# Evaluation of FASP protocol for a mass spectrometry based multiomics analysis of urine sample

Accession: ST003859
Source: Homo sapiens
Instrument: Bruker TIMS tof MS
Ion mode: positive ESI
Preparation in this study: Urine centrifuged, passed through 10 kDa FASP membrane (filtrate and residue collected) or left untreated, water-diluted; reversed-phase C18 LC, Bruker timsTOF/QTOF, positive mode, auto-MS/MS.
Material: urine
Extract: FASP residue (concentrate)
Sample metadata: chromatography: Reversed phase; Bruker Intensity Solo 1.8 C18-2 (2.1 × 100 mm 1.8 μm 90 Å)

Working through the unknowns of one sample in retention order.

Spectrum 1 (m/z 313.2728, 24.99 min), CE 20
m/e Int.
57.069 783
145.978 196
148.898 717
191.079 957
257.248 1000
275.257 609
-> Tentative composition C19H37O3+.

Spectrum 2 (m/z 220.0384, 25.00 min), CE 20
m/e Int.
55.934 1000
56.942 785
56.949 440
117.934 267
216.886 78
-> Reads as inorganic or metal-containing ion. Estimated probability 0.80.

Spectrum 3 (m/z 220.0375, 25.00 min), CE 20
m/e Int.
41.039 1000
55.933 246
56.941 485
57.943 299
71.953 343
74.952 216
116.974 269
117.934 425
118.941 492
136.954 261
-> Reads as inorganic or metal-containing ion. Estimated probability 0.65.

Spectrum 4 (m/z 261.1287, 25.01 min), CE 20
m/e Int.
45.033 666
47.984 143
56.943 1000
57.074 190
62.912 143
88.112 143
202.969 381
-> Small ions: 45.033 C2H5O+. Formula: undetermined. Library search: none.

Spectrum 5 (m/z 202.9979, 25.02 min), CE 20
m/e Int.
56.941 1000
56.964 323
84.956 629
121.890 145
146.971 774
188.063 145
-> Reads as inorganic or metal-containing ion. Estimated probability 0.65.

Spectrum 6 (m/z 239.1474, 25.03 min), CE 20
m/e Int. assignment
43.017 313 C2H3O+
45.033 1000 C2H5O+
125.890 60
141.971 193
165.105 193
165.822 133
-> C10H23O6+; most likely C10H22O6 as [M+H]+. No structure assigned. Estimated probability 0.84.
Ranked candidates for C10H22O6 [M+H]+: 0.11 pentaethylene glycol, OCCOCCOCCOCCOCCO; 0.89 none of these

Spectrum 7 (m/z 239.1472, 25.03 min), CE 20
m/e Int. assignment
45.034 1000 C2H5O+
55.053 102 C4H7+
70.957 66
72.935 168
146.974 84
150.073 139
159.983 134
160.909 113
161.053 89
206.803 24
-> C10H23O6+; most likely C10H22O6 as [M+H]+. No structure assigned. This scan alone may not settle the call. Estimated probability 0.92.
Ranked candidates for C10H22O6 [M+H]+: 0.27 pentaethylene glycol, OCCOCCOCCOCCOCCO; 0.73 none of these

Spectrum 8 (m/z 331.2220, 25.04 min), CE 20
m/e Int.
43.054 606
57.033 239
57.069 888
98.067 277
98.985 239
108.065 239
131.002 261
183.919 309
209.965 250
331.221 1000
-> Small ions: 108.065 C3H10NO3+, 57.033 C3H5O+, 43.054 C3H7+. Formula: undetermined. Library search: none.

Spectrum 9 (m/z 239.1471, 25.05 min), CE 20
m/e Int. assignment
45.033 1000 C2H5O+
45.041 263
45.051 153
57.941 100
72.937 337
160.160 47
204.189 47
-> C10H23O6+; most likely C10H22O6 as [M+H]+. No structure assigned. This scan alone may not settle the call. Estimated probability 0.92.
Ranked candidates for C10H22O6 [M+H]+: 0.27 pentaethylene glycol, OCCOCCOCCOCCOCCO; 0.73 none of these

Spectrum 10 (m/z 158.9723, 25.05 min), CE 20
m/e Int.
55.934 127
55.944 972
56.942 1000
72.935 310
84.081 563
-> Reads as inorganic or metal-containing ion. Estimated probability 0.65.

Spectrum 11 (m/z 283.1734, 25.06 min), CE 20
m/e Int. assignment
43.018 762 C2H3O+
44.013 306
45.032 1000 C2H5O+
46.066 558
67.054 333 C5H7+
95.901 61
109.875 61
131.982 299
203.933 61
-> C12H27O7+; most likely C12H26O7 as [M+H]+. No structure assigned. This scan alone may not settle the call. Estimated probability 0.79.
Ranked candidates for C12H26O7 [M+H]+: 0.18 Hexaethylene glycol, OCCOCCOCCOCCOCCOCCO; 0.08 OCCOCC(CCO)(COCCO)COCCO; 0.74 none of these

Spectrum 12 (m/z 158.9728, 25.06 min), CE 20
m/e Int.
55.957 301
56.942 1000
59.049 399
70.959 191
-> Reads as inorganic or metal-containing ion. Estimated probability 0.65.

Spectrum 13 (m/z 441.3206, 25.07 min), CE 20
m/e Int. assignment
45.033 625 C2H5O+
71.085 1000 C5H11+
83.075 87
89.058 356
133.903 87
165.085 365
245.224 250
247.205 423 C17H27O+
287.930 490
291.225 298
-> Tentative composition C25H45O6+. This scan alone may not settle the call. Estimated probability 0.73.
Ranked candidates for C25H44O6 [M+H]+: 0.29 CCCCCCCCCc1ccc(OCCOCCOCCOCCOCCO)cc1; 0.03 CCCCCCCCCc1ccccc1OCCOCCOCCOCCOCCO; 0.68 none of these

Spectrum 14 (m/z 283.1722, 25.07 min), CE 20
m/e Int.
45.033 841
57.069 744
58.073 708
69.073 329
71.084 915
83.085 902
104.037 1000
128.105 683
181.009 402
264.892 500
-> Small ions: 83.085 C6H11+, 57.069 C4H9+, 45.033 C2H5O+. Formula: undetermined. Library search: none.

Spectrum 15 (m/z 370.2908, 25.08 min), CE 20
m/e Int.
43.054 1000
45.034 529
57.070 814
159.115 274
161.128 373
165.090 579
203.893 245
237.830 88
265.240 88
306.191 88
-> Small ions: 161.128 C7H17N2O2+, 57.070 C4H9+, 45.034 C2H5O+, 43.054 C3H7+. Tentative formulas, best first: C17H36N7O2+ (68% of fragment height). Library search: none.

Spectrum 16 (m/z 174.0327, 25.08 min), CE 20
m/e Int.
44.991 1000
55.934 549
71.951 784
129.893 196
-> Reads as inorganic or metal-containing ion. Estimated probability 0.80.

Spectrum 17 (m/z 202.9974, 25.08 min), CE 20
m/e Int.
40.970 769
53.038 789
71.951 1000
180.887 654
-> Reads as inorganic or metal-containing ion. Estimated probability 0.65.

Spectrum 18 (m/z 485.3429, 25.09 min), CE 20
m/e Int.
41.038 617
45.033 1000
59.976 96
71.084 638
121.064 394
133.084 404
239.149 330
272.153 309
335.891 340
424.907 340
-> Small ions: 121.064 C8H9O+, 45.033 C2H5O+, 41.038 C3H5+. Formula: undetermined. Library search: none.

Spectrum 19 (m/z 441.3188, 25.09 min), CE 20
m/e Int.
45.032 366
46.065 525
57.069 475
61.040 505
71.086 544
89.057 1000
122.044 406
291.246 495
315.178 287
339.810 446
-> Tentative composition C25H45O6+. This scan alone may not settle the call. Some main peaks are unassigned, so the spectrum may be mixed.

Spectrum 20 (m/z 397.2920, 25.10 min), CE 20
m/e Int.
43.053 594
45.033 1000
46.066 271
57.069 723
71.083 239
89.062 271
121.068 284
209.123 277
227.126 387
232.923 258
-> Small ions: 57.069 C4H9+, 46.066 C2H8N+, 45.033 C2H5O+. Formula: undetermined. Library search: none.

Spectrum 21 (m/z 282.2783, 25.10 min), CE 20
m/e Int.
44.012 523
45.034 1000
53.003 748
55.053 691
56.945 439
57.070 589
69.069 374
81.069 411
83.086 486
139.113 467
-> Tentative composition C18H36NO+.

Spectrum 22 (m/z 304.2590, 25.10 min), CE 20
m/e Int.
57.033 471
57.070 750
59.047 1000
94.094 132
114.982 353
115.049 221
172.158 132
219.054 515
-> Small ions: 57.070 C4H9+, 57.033 C3H5O+. Formula: undetermined. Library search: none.

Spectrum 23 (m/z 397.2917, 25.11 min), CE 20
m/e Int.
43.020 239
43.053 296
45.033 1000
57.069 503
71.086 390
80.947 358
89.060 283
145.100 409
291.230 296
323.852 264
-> Small ions: 145.100 C11H13+, 89.060 C4H9O2+, 45.033 C2H5O+, 43.053 C3H7+. Possible markers: 89.060 (polyethylene glycol unit). Formula: undetermined. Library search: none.

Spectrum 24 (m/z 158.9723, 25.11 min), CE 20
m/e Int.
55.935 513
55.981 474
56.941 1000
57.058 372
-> Reads as inorganic or metal-containing ion. Estimated probability 0.80.

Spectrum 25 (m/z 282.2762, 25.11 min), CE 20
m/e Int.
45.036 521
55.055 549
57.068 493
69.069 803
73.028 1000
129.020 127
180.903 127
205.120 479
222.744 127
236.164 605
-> Small ions: 73.028 C3H5O2+, 69.069 C5H9+. Formula: undetermined. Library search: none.

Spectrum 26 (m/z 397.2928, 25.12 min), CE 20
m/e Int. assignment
41.038 508 C3H5+
43.054 661 C3H7+
45.033 693 C2H5O+
57.070 524 C4H9+
71.085 347 C5H11+
121.064 1000 C8H9O+
145.101 339 C11H13+
155.948 323
227.131 436
291.232 379
-> Tentative composition C23H41O5+. Estimated probability 0.66.

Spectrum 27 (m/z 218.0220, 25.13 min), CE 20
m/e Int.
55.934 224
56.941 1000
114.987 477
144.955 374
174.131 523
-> Reads as inorganic or metal-containing ion. Estimated probability 0.65.

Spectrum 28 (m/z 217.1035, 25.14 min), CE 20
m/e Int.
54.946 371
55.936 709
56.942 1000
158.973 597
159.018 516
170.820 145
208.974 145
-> Reads as inorganic or metal-containing ion. Estimated probability 0.80.

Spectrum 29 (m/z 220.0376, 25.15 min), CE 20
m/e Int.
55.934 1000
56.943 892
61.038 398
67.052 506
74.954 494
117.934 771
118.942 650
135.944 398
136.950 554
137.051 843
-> Reads as inorganic or metal-containing ion. Estimated probability 0.65.

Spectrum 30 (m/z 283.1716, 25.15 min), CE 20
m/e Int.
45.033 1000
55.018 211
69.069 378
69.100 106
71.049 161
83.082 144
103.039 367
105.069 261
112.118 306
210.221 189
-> Small ions: 71.049 C4H7O+, 69.069 C5H9+, 45.033 C2H5O+. Formula: undetermined. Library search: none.

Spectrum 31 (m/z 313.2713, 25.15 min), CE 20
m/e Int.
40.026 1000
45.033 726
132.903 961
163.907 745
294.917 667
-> Tentative composition C19H37O3+. This scan alone may not settle the call. Some main peaks are unassigned, so the spectrum may be mixed.

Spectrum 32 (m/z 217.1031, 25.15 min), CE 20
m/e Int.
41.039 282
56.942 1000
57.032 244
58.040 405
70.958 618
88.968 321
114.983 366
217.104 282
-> Reads as inorganic or metal-containing ion. This scan alone may not settle the call. Estimated probability 0.78.

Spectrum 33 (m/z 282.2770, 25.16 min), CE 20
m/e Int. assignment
41.038 402 C3H5+
43.017 411 C2H3O+
43.054 738 C3H7+
45.033 1000 C2H5O+
57.069 458 C4H9+
87.046 430
133.082 439
135.117 421 C10H15+
159.979 383
183.909 336
-> Tentative composition C18H36NO+. This scan alone may not settle the call. Estimated probability 0.87.

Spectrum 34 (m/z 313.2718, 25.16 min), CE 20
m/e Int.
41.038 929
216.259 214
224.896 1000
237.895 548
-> Tentative composition C19H37O3+. This scan alone may not settle the call. Some main peaks are unassigned, so the spectrum may be mixed.
